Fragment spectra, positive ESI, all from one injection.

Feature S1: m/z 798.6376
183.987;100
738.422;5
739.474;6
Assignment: Best ion formula, uncertain: C46H89NO7P+. This scan alone may not settle the call. tR 22.4 min.

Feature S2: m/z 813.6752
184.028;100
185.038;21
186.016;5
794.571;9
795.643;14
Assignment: A weak lead: SM 42:3;O2, C47H91N2O6P, [M+H]+. The selected precursor is its M+2 isotope peak. Confidence 0.52. tR 22.4 min.

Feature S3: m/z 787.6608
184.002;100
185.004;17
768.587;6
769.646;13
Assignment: Best ion formula, uncertain: C45H90N2O6P+. The selected precursor is its M+2 isotope peak. tR 22.4 min.

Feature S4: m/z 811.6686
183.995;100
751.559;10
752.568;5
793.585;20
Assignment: Ion C47H92N2O6P+, likely [M+H]+ of C47H91N2O6P; structure open. This scan alone may not settle the call. Confidence 0.86. tR 22.5 min.

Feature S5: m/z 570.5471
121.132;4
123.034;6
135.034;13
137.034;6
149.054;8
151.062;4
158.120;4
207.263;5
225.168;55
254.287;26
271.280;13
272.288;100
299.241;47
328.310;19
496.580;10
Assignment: Best ion formula, uncertain: C35H72NO4+. This scan alone may not settle the call. Some main peaks are unassigned, so the spectrum may be mixed. tR 22.5 min.

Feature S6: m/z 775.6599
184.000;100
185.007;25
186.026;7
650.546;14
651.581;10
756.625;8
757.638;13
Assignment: A weak lead: PE-Cer 42:1;O2, C44H89N2O6P, [M+H]+. The selected precursor is its M+2 isotope peak. Confidence 0.51. tR 22.7 min.

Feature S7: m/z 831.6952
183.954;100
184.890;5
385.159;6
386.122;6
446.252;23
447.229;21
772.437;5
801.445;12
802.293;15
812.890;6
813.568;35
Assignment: Best ion formula, uncertain: C47H96N2O7P+. This scan alone may not settle the call. Some main peaks are unassigned, so the spectrum may be mixed. tR 22.7 min.

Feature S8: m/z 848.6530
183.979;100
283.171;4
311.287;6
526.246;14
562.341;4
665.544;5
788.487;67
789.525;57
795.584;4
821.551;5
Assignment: Best ion formula, uncertain: C50H91NO7P+. This scan alone may not settle the call. Some main peaks are unassigned, so the spectrum may be mixed. tR 22.8 min.

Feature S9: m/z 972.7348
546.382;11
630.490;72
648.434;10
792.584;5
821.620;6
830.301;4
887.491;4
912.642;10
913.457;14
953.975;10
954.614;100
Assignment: Best ion formula, uncertain: C54H102NO13+. This scan alone may not settle the call. tR 22.9 min.

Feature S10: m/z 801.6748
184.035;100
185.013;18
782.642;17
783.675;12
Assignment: Best ion formula, uncertain: C46H92N2O6P+. The selected precursor is its M+2 isotope peak. tR 22.9 min.

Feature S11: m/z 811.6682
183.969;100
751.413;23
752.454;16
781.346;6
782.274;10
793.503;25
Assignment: Best ion formula, uncertain: C47H92N2O6P+. Another ion of the same compound would help confirm this. Some main peaks are unassigned, so the spectrum may be mixed. tR 23.0 min.

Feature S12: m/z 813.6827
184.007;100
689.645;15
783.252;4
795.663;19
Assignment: Likely the lipid SM 42:2;O2 (C47H93N2O6P, [M+H]+). This scan alone may not settle the call. Confidence 0.83. tR 23.0 min.

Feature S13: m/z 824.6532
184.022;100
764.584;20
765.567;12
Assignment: Best ion formula, uncertain: C48H91NO7P+. This scan alone may not settle the call. Some main peaks are unassigned, so the spectrum may be mixed. tR 23.0 min.

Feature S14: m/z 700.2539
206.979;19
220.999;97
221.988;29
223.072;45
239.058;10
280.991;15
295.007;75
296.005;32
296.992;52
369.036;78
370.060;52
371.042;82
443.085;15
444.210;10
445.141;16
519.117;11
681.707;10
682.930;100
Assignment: Likely siloxane background ion. This scan alone may not settle the call. Confidence 0.93. tR 23.0 min.

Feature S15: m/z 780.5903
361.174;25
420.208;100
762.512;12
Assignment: Best ion formula, uncertain: C45H83NO7P+. tR 23.1 min.

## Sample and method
Source: Homo sapiens
Acquired on: LTQ Velos ETD
This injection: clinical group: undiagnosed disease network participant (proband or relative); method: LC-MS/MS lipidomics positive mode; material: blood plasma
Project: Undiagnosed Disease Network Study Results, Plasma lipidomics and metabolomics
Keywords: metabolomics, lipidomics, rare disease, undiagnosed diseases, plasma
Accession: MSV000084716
